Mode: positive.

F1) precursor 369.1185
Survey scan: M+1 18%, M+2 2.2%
69.0336/11% C4H5O+,85.0285/10% C4H5O2+,97.0285/4%,109.0649/6% C7H9O+,119.0493/3%,123.1170/2%,127.0391/9% C6H7O3+,131.0858/6% C10H11+,133.0647/2%,145.0497/2%,147.0444/6% C9H7O2+,147.0805/6% C10H11O+,151.0755/46% C9H11O2+,163.1121/3%,171.1170/3%,175.0392/29% C10H7O3+,189.1277/20% C13H17O+,207.0655/100% C11H11O4+,207.1381/23% C13H19O2+,351.1080/5% C17H19O8+,369.1181/4% C17H21O9+ (precursor)
[M+H-H2O]+ of C17H22O10; a weak lead is Sinapoylhexoside, COc1cc(C=CC(=O)OC2OC(CO)C(O)C(O)C2O)cc(OC)c1O or something close to it. Likely class: Cinnamic acids and derivatives. (p = 0.62). It comes off at 224 s. Energy setting: 30.
Chance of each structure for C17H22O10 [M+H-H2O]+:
- Sinapoylhexoside, COc1cc(C=CC(=O)OC2OC(CO)C(O)C(O)C2O)cc(OC)c1O (0.27)
- COc1cc(C=CC(=O)OC(C=O)C(O)C(O)C(O)CO)cc(OC)c1O (0.07)
- COc1cc(C=CC(=O)OC2C(O)OC(CO)C(O)C2O)cc(OC)c1O (in silico) (0.03)
- none of these (0.63)

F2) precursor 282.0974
78.0339/5% C5H4N+,85.0649/12% C5H9O+,95.0128/3%,103.0755/5% C5H11O2+,106.0288/100% C6H4NO+,124.0395/43% C6H6NO2+,131.0491/3%,141.0183/4% C6H5O4+,175.0392/9% C10H7O3+,207.0654/20% C11H11O4+,264.0500/3%
[M+H]+ of C13H15NO6; a weak lead is COc1cc(C=CC(=O)NCC(=O)O)cc(OC)c1O or something close to it. (p = 0.51) The spectrum may be mixed. It comes off at 227 s. Energy setting: 30.
Chance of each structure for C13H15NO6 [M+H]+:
- COc1cc(C=CC(=O)NCC(=O)O)cc(OC)c1O (0.41)
- COc1cc(C=CC(=O)O)cc(OC)c1OC(=O)CN (in silico) (0.07)
- none of these (0.52)

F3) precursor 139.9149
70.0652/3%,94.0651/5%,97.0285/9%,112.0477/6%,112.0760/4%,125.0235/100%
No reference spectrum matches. No confident formula. It comes off at 228 s. Energy setting: 30.

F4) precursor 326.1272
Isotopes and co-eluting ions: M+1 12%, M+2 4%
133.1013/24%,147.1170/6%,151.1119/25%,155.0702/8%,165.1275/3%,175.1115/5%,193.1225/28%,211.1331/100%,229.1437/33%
C12H24NO7S+; most likely C12H20O7S as [M+NH4]+. No structure assigned. Much of the strong signal is not assigned to this ion. It comes off at 230 s. Energy setting: 30.

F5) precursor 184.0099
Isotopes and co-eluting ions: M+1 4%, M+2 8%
62.0062/8% CH4NS+,86.0602/31% C4H8NO+,123.9887/30% C2H6NOS2+,138.0549/2%,141.9993/100% C2H8NO2S2+,148.0394/14%,166.0502/70%,184.0098/3% C4H10NO3S2+ (precursor)
C4H10NO3S2+; most likely C4H9NO3S2 as [M+H]+. No structure assigned. (p = 0.89). It comes off at 230 s. Energy setting: 30.
Chance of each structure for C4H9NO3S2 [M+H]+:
- CC(=O)NCCS(=O)(O)=S (in silico) (0.22)
- none of these (0.78)

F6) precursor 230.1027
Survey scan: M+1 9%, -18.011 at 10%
152.0708/3%,166.0864/7% C9H12NO2+,184.0971/37% C9H14NO3+,194.0817/4%,212.0920/100% C10H14NO4+,230.1026/23% C10H16NO5+ (precursor)
Likely 1-(4-carboxybutanoyl)pyrrolidine-2-carboxylic acid, O=C(O)CCCC(=O)N1CCCC1C(=O)O (C10H15NO5, [M+H]+). Likely class: Carboxylic acids and derivatives. (p = 0.70). It comes off at 232 s. Energy setting: 30.
Chance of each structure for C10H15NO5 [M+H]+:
- 1-(4-carboxybutanoyl)pyrrolidine-2-carboxylic acid, O=C(O)CCCC(=O)N1CCCC1C(=O)O (0.70)
- 1-[(3R)-3-carboxybutanoyl]pyrrolidine-2-carboxylic acid, CC(CC(=O)N1CCCC1C(=O)O)C(=O)O (0.03)
- none of these (0.27)

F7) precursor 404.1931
85.0285/47% C4H5O2+,99.0442/5% C5H7O2+,109.0648/6% C7H9O+,109.1014/6% C8H13+,121.1014/5% C9H13+,123.1170/70% C9H15+,131.0858/7% C10H11+,133.1012/7% C10H13+,145.1012/5% C11H13+,147.0805/10% C10H11O+,147.1170/11% C11H15+,149.0964/8% C10H13O+,151.0755/57% C9H11O2+,161.0961/9% C11H13O+,163.1118/8% C11H15O+,171.1165/6% C13H15+,179.1069/8% C11H15O2+,189.1276/54% C13H17O+,207.1381/100% C13H19O2+,225.1120/9% C12H17O4+,225.1488/17% C13H21O3+,369.1914/11%
C18H30NO9+; most likely C18H26O9 as [M+NH4]+. No structure assigned. (p = 0.83) The spectrum may be mixed. It comes off at 234 s. Energy setting: 30.

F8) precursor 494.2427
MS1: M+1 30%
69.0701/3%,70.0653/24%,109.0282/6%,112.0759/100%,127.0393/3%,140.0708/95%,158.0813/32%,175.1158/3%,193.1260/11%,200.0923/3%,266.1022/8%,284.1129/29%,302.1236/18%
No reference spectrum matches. Formula candidates: C22H40NO9S+ 0.49. Low-mass fragments fit 158.0813 C7H12NO3+, 140.0708 C7H10NO2+, 112.0759 C6H10NO+, 109.0282 C6H5O2+, 70.0653 C4H8N+. It comes off at 239 s. Energy setting: 30.

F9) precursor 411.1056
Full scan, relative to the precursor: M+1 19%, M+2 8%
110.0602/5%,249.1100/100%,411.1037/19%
Composition C17H24KO9+; not identified further. Another ion of the same compound would help confirm this. It comes off at 241 s. Energy setting: 30.

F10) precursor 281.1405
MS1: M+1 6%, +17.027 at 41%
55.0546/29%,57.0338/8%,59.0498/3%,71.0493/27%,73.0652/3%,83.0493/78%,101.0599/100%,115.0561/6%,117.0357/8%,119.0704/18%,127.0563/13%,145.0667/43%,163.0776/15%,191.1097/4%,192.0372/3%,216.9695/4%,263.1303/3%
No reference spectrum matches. No confident formula. Low-mass fragments fit 119.0704 C5H11O3+, 101.0599 C5H9O2+, 83.0493 C5H7O+, 71.0493 C4H7O+, 57.0338 C3H5O+, 55.0546 C4H7+. It comes off at 243 s. Energy setting: 30.

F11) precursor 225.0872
81.0700/7% C6H9+,85.0286/4% C4H5O2+,95.0857/5% C7H11+,99.0441/3%,105.0701/6% C8H9+,107.0854/4%,119.0494/6% C8H7O+,123.1173/5%,133.1013/6%,147.0444/7% C9H7O2+,149.0963/6%,161.0712/31% C9H9N2O+,161.0947/7%,161.1323/5%,171.1172/4%,175.0391/24%,179.0828/9%,189.0661/8% C10H9N2O2+,189.1277/5%,207.0763/95% C10H11N2O3+,207.1369/7%,225.0873/100% C10H13N2O4+ (precursor)
C10H13N2O4+; most likely C10H12N2O4 as [M+H]+. No structure assigned. (p = 0.83) The spectrum may be mixed. It comes off at 247 s. Energy setting: 30.
Chance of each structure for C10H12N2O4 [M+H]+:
- 3-[5-(2-carboxyethyl)pyrazin-2-yl]propanoic acid, O=C(O)CCc1cnc(CCC(=O)O)cn1 (0.35)
- none of these (0.65)

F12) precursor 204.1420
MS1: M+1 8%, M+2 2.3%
51.0335/1%,51.0362/1%,55.0546/3% C4H7+,57.0702/3% C4H9+,67.0544/3% C5H7+,69.0700/11% C5H9+,71.0856/1% C5H11+,72.0445/1% C3H6NO+,81.0700/8% C6H9+,83.0491/2% C5H7O+,86.0599/1% C4H8NO+,87.0262/2% C4H7S+,95.0856/7% C7H11+,96.0808/2% C6H10N+,100.0757/1% C5H10NO+,101.0421/1% C5H9S+,140.0706/3%,151.0755/1%,158.0813/4%,170.1547/2% C10H20NO+,186.0761/3%,204.1419/100% C10H22NOS+ (precursor)
C10H22NOS+; most likely C10H21NOS as [M+H]+. No structure assigned. (p = 0.82). It comes off at 251 s. Energy setting: 30.

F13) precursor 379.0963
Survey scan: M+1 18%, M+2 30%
217.0433/100% C11H9N2OS+,379.0960/37% C17H19N2O6S+ (precursor)
Tentative composition C17H19N2O6S+. (p = 0.67). It comes off at 252 s. Energy setting: 30.
Chance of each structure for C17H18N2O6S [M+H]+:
- Hydroxycamalexin-O-hexoside, OCC1OC(Oc2ccc3[nH]cc(-c4nccs4)c3c2)C(O)C(O)C1O (0.20)
- Cc1cc(-c2ccco2)c(C#N)c(=S)n1C1OC(CO)C(O)C(O)C1O (0.05)
- none of these (0.75)

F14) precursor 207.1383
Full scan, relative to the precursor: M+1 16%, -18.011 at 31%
91.0543/14% C7H7+,95.0858/12% C7H11+,105.0702/13% C8H9+,107.0857/12% C8H11+,109.0650/100% C7H9O+,119.0493/27% C8H7O+,119.0858/15% C9H11+,121.1014/10% C9H13+,123.0806/41% C8H11O+,131.0857/11% C10H11+,133.1014/12% C10H13+,147.0444/31%,147.0806/30% C10H11O+,147.1170/16% C11H15+,149.0963/26% C10H13O+,151.0756/48% C9H11O2+,161.0963/45% C11H13O+,165.0915/13% C10H13O2+,175.0392/57%,189.0919/26%,189.1275/28% C13H17O+,207.1379/52% C13H19O2+ (precursor)
C13H19O2+; most likely C13H18O2 as [M+H]+. No structure assigned. (p = 0.75). It comes off at 257 s. Energy setting: 30.
Chance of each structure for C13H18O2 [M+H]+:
- CC1=CCC2(O1)C(C)=CC(=O)CC2(C)C (0.08)
- 3,5,5-trimethyl-4-[(E)-3-oxobut-1-enyl]cyclohex-2-en-1-one, CC(=O)C=CC1C(C)=CC(=O)CC1(C)C (0.08)
- CC1=CC2=CCC(C)(C)C2(O)CC(=O)C1 (0.04)
- none of these (0.80)

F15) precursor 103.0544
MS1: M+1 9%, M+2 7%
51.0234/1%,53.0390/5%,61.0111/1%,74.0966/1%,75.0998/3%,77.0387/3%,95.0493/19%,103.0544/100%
Composition C8H7+; not identified further. It comes off at 258 s. Energy setting: 30.

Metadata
Organism or sample type: Arabidopsis thaliana
Instrument: Thermo Q Exactive HF hybrid Orbitrap
Sample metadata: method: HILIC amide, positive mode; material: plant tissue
Project: Arabidopsis Nit1 knockout metabolomics
